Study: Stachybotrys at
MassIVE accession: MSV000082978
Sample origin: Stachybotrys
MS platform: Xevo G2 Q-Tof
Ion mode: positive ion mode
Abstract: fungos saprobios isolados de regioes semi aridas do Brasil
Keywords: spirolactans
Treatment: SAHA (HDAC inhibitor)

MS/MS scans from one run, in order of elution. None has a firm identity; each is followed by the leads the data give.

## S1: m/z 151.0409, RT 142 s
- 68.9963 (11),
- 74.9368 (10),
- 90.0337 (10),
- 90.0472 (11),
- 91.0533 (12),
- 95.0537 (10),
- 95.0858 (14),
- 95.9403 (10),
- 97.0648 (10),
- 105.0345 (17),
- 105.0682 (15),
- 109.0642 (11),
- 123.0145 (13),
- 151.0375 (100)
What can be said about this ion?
Tentative composition C8H7O3+.

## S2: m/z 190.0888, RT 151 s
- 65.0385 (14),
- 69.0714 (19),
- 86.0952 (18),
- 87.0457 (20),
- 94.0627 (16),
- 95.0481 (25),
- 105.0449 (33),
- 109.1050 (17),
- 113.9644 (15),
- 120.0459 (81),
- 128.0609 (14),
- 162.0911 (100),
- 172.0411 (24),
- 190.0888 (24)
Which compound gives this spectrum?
Tentative composition C11H12NO2+.

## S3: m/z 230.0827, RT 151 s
- 91.0550 (22) "C7H7+",
- 95.0856 (38) "C7H11+",
- 99.0440 (33) "C5H7O2+",
- 105.0688 (20) "C8H9+",
- 107.0859 (29) "C8H11+",
- 119.0854 (43) "C9H11+",
- 123.1177 (26),
- 125.0953 (42) "C8H13O+",
- 133.1006 (43),
- 135.1162 (100),
- 136.1197 (21),
- 153.1268 (27),
- 175.1490 (37),
- 230.0793 (32) "precursor"
What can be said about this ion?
C11H13NNaO3+; most likely C11H13NO3 as [M+Na]+. No structure assigned. This ion alone may not settle the call.

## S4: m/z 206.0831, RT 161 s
- 55.0539 (28) "C4H7+",
- 70.0638 (41),
- 92.0486 (20) "C6H6N+",
- 94.0655 (78) "C6H8N+",
- 105.0442 (55),
- 113.0223 (46) "C5H5O3+",
- 120.0461 (40),
- 123.0784 (21),
- 132.0816 (34) "C9H10N+",
- 160.0750 (58) "C10H10NO+",
- 162.0908 (100) "C10H12NO+",
- 179.1173 (67),
- 189.0894 (59),
- 206.0803 (21) "precursor"
Best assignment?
C11H12NO3+; most likely C11H11NO3 as [M+H]+. No structure assigned.
Structure candidates for C11H11NO3 [M+H]+, most likely first: 4-(2-oxopyrrolidin-1-yl)benzoic acid, O=C(O)c1ccc(N2CCCC2=O)cc1: 0.15; 4-(cyclopropanecarbonylamino)benzoic acid, O=C(O)c1ccc(NC(=O)C2CC2)cc1: 0.03; CC(=O)C(=O)CC(=O)Nc1ccccc1 (in silico): 0.03; not listed: 0.79

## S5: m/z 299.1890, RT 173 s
- 67.0540 (41) "C5H7+",
- 69.0694 (49) "C5H9+",
- 73.0287 (64) "C3H5O2+",
- 79.0544 (39) "C6H7+",
- 95.0486 (49) "C6H7O+",
- 97.0271 (33) "C5H5O2+",
- 105.0692 (27) "C8H9+",
- 107.0501 (28),
- 111.0437 (60) "C6H7O2+",
- 123.0437 (66) "C7H7O2+",
- 125.0593 (39) "C7H9O2+",
- 193.1225 (100) "C12H17O2+",
- 236.0031 (31),
- 263.1629 (33) "C16H23O3+"
Best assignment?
Tentative composition C16H27O5+.
Structure candidates for C16H26O5 [M+H]+, most likely first: Dothideopyrone F, CCCCCCCCC(O)c1cc(OC)c(CO)c(=O)o1: 0.14; not listed: 0.86

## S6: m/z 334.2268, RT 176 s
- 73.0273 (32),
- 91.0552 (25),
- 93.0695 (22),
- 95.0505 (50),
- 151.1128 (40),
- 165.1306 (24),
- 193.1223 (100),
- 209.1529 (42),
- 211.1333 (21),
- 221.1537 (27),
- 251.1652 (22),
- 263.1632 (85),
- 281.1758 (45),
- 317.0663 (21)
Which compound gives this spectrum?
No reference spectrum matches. No confident formula. Small ions: 93.0695 C7H9+, 73.0273 C3H5O2+.

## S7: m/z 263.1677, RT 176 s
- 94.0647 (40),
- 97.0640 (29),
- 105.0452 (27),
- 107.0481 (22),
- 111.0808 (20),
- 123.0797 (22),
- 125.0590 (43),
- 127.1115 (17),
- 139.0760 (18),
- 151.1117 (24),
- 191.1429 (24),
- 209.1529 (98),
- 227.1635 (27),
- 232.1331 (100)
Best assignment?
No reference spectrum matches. No confident formula.

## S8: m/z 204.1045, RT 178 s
- 60.0436 (16) "C2H6NO+",
- 65.0366 (16),
- 77.0384 (17) "C6H5+",
- 83.0495 (18) "C5H7O+",
- 92.0489 (34) "C6H6N+",
- 94.0653 (20) "C6H8N+",
- 95.0493 (26) "C6H7O+",
- 105.0449 (56),
- 106.9913 (22),
- 120.0441 (100) "C7H6NO+",
- 158.0970 (34) "C11H12N+",
- 160.1117 (17) "C11H14N+",
- 176.1056 (100) "C11H14NO+",
- 177.1097 (24)
Best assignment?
C12H14NO2+; most likely C12H13NO2 as [M+H]+. No structure assigned.

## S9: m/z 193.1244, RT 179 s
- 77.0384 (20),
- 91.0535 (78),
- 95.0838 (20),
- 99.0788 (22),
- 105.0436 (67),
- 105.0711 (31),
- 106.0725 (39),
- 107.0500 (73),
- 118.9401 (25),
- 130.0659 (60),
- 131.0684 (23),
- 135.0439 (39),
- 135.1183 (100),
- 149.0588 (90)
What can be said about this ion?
C12H17O2+; most likely C12H16O2 as [M+H]+. No structure assigned. Some main peaks are unassigned, so the spectrum may be mixed.

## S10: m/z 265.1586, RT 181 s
- 69.0693 (14) "C5H9+",
- 79.0543 (13) "C6H7+",
- 91.0542 (15) "C7H7+",
- 94.0652 (32) "C6H8N+",
- 95.0489 (15) "C6H7O+",
- 105.0448 (31) "C6H5N2+",
- 107.0492 (31) "C7H7O+",
- 120.0445 (19) "C7H6NO+",
- 125.0600 (14) "C7H9O2+",
- 139.0745 (41) "C8H11O2+",
- 172.0970 (21) "C8H14NO3+",
- 177.1262 (17) "C12H17O+",
- 204.1383 (16) "C13H18NO+",
- 232.1333 (100)
Identity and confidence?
The ion is C14H21N2O3+.

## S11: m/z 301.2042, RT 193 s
- 67.0542 (63) "C5H7+",
- 81.0707 (71) "C6H9+",
- 91.0545 (58) "C7H7+",
- 93.0694 (73) "C7H9+",
- 95.0847 (59) "C7H11+",
- 119.0856 (76) "C9H11+",
- 121.1017 (100),
- 133.1002 (75),
- 135.1158 (100) "C10H15+",
- 147.1158 (59) "C11H15+",
- 161.0944 (56),
- 177.1258 (66),
- 223.1722 (90),
- 247.1685 (57) "C16H23O2+"
Annotation?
Tentative composition C16H29O5+. This ion alone may not settle the call.

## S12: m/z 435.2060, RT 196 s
- 121.0662 (18),
- 127.1123 (7) "C8H15O+",
- 179.0333 (35) "C9H7O4+",
- 187.0386 (34) "C11H7O3+",
- 205.0493 (100) "C11H9O4+",
- 207.1368 (12) "C13H19O2+",
- 229.0495 (8) "C13H9O4+",
- 233.0446 (9) "C12H9O5+",
- 301.1068 (21) "C17H17O5+",
- 313.1062 (43),
- 314.1089 (7),
- 381.1679 (33) "C23H25O5+",
- 382.1740 (6),
- 399.1792 (41) "C23H27O6+"
What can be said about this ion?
Tentative composition C23H31O8+.

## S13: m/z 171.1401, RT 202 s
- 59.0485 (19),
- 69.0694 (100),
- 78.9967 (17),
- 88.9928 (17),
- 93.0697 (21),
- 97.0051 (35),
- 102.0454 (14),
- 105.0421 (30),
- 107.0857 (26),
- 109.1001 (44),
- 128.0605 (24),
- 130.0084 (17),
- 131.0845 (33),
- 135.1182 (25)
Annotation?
C10H19O2+; most likely C10H18O2 as [M+H]+. No structure assigned. Some main peaks are unassigned, so the spectrum may be mixed.

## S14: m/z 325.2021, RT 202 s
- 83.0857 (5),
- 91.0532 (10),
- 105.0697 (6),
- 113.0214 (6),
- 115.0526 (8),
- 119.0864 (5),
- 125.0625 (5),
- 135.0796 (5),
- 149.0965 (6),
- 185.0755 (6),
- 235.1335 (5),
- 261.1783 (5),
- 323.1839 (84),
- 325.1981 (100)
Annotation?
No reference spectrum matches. No confident formula. Small ions: 149.0965 C10H13O+, 119.0864 C9H11+, 105.0697 C8H9+, 83.0857 C6H11+.

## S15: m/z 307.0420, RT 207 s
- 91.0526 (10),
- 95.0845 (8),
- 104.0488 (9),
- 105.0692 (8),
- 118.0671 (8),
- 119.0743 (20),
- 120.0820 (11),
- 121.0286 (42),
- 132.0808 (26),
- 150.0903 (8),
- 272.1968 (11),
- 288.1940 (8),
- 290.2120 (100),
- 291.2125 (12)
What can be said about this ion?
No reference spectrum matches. No confident formula. Small ions: 105.0692 C8H9+, 104.0488 C7H6N+.

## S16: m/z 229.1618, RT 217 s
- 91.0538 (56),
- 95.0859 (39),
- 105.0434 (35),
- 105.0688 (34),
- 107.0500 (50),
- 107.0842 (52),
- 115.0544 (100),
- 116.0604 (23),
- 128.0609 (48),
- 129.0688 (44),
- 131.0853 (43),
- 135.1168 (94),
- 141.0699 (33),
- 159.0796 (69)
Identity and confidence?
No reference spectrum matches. Ranked ion formulas (unconfirmed): C16H21O+ 0.68. Under C16H21O+: main product ions: 159.0796 C11H11O+, 141.0699 C11H9+, 135.1168 C10H15+, 131.0853 C10H11+, 129.0688 C10H9+, 115.0544 C9H7+, 107.0842 C8H11+, 107.0500 C7H7O+, 105.0688 C8H9+, 95.0859 C7H11+, 91.0538 C7H7+.

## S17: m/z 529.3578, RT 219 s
- 73.0278 (12) "C3H5O2+",
- 99.0802 (14) "C6H11O+",
- 107.0493 (31) "C7H7O+",
- 125.0585 (18) "C7H9O2+",
- 159.0797 (32) "C11H11O+",
- 177.1277 (41) "C12H17O+",
- 229.1581 (96) "C16H21O+",
- 230.1628 (15),
- 247.1702 (100) "C16H23O2+",
- 248.1720 (18),
- 265.1817 (15),
- 271.1420 (23),
- 493.3279 (12) "C32H45O4+",
- 529.3503 (18) "precursor"
Which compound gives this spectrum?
Tentative composition C32H49O6+.

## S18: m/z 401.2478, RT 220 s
- 121.1014 (11),
- 131.0858 (12) "C10H11+",
- 135.1149 (14),
- 158.9727 (13),
- 176.0332 (63) "C9H6NO3+",
- 177.0386 (12),
- 189.0664 (21) "C10H9N2O2+",
- 215.0568 (12) "C12H9NO3+•",
- 243.1191 (12),
- 244.1194 (15) "C14H16N2O2+•",
- 276.1197 (21),
- 307.0968 (14),
- 383.2310 (100) "C23H31N2O3+",
- 384.2355 (19)
Which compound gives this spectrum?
Tentative composition C23H33N2O4+.

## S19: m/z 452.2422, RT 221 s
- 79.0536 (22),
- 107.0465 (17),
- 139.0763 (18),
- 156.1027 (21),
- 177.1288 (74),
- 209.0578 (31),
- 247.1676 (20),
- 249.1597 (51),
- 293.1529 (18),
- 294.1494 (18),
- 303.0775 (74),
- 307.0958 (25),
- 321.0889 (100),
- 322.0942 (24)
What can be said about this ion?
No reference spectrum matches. No confident formula. Neutral losses: C8H13NO5 to 249.1597. Small ions: 156.1027 C8H14NO2+, 79.0536 C6H7+.

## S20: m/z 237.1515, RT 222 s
- 69.0686 (37),
- 79.0537 (92) "C6H7+",
- 91.0539 (51) "C7H7+",
- 93.0693 (92) "C7H9+",
- 95.0487 (38) "C6H7O+",
- 105.0453 (100),
- 105.0702 (48) "C8H9+",
- 107.0849 (74) "C8H11+",
- 125.0585 (45) "C7H9O2+",
- 135.1159 (39) "C10H15+",
- 149.1330 (83) "C11H17+",
- 177.1255 (54),
- 218.1168 (34),
- 219.1769 (37)
Annotation?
The ion is C14H21O3+.

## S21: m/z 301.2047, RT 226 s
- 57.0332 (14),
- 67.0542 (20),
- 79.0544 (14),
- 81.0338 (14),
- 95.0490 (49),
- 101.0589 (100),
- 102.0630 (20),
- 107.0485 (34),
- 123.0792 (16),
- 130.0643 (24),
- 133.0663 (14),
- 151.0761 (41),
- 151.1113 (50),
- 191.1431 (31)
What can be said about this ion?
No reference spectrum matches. Ranked ion formulas (unconfirmed): C16H29O5+ 0.36. Small ions: 81.0338 C5H5O+, 79.0544 C6H7+, 67.0542 C5H7+, 57.0332 C3H5O+.

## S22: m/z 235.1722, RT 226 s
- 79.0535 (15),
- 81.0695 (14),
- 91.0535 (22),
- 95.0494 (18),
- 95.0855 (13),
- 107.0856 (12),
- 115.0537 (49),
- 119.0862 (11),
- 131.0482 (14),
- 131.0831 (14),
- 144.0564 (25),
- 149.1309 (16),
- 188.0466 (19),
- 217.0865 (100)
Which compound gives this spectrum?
The ion is C15H23O2+. Some main peaks are unassigned, so the spectrum may be mixed.

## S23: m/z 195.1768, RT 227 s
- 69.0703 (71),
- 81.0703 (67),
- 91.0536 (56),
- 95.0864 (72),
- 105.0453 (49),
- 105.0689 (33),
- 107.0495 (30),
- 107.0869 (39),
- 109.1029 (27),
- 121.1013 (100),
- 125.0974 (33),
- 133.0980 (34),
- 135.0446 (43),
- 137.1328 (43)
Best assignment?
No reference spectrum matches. No confident formula. Small ions: 95.0864 C7H11+.

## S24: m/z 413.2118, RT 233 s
- 119.0848 (13) "C9H11+",
- 121.1001 (13),
- 133.1006 (14),
- 135.1167 (22) "C10H15+",
- 150.0178 (11) "C7H4NO3+",
- 187.1476 (11) "C14H19+",
- 189.1632 (27) "C14H21+",
- 205.0231 (21) "C9H5N2O4+",
- 207.0397 (41) "C9H7N2O4+",
- 207.1751 (43) "C14H23O+",
- 208.1777 (15),
- 209.0547 (13) "C9H9N2O4+",
- 395.1960 (11) "C23H27N2O4+",
- 413.2066 (100) "precursor"
Annotation?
Tentative composition C23H29N2O5+. This spectrum alone may not be enough to confirm it.

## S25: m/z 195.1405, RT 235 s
- 53.0382 (10) "C4H5+",
- 67.0538 (4) "C5H7+",
- 69.0703 (10) "C5H9+",
- 81.0332 (100) "C5H5O+",
- 81.0702 (5) "C6H9+",
- 82.0363 (8),
- 93.0688 (5) "C7H9+",
- 95.0861 (5) "C7H11+",
- 105.0719 (5),
- 107.0853 (9) "C8H11+",
- 121.1009 (9),
- 135.0454 (7),
- 135.1166 (8) "C10H15+",
- 177.1632 (5)
Annotation?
C12H19O2+; most likely C12H18O2 as [M+H]+. No structure assigned.
Structure candidates for C12H18O2 [M+H]+, most likely first: 1-(furan-2-yl)octan-3-one, CCCCCC(=O)CCc1ccco1: 0.28; not listed: 0.72

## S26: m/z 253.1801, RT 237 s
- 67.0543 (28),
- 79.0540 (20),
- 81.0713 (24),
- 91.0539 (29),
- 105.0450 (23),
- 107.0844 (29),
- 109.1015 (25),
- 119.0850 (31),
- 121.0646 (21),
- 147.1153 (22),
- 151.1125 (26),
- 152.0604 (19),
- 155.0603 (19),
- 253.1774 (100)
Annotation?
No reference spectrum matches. No confident formula. Small ions: 151.1125 C10H15O+, 119.0850 C9H11+, 109.1015 C8H13+, 91.0539 C7H7+, 79.0540 C6H7+, 67.0543 C5H7+.

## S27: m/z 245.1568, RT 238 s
- 79.0544 (14) "C6H7+",
- 91.0542 (20) "C7H7+",
- 95.0494 (22) "C6H7O+",
- 105.0444 (50),
- 105.0692 (11) "C8H9+",
- 107.0485 (100) "C7H7O+",
- 115.0542 (20) "C9H7+",
- 117.0697 (11) "C9H9+",
- 128.0619 (14) "C10H8+•",
- 129.0687 (15) "C10H9+",
- 133.0659 (10),
- 145.0631 (16),
- 147.0813 (11),
- 151.1111 (21) "C10H15O+"
Which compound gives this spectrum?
Tentative composition C16H21O2+.

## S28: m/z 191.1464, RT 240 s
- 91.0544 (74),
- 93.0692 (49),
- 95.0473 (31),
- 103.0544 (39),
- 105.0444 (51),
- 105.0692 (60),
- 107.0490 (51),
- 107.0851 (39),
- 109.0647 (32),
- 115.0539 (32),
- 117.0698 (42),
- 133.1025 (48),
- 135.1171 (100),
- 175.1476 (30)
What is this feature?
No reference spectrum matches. No confident formula.

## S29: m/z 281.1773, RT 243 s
- 71.0852 (39) "C5H11+",
- 73.0285 (28) "C3H5O2+",
- 81.0335 (100) "C5H5O+",
- 91.0538 (18) "C7H7+",
- 95.0487 (49) "C6H7O+",
- 99.0804 (41) "C6H11O+",
- 115.0385 (27) "C5H7O3+",
- 121.0274 (22) "C7H5O2+",
- 149.0601 (24) "C9H9O2+",
- 151.1111 (35) "C10H15O+",
- 167.0698 (19) "C9H11O3+",
- 191.1429 (24) "C13H19O+",
- 193.1230 (18) "C12H17O2+",
- 195.1367 (40) "C12H19O2+"
Best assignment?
C16H25O4+; most likely C16H24O4 as [M+H]+. No structure assigned.
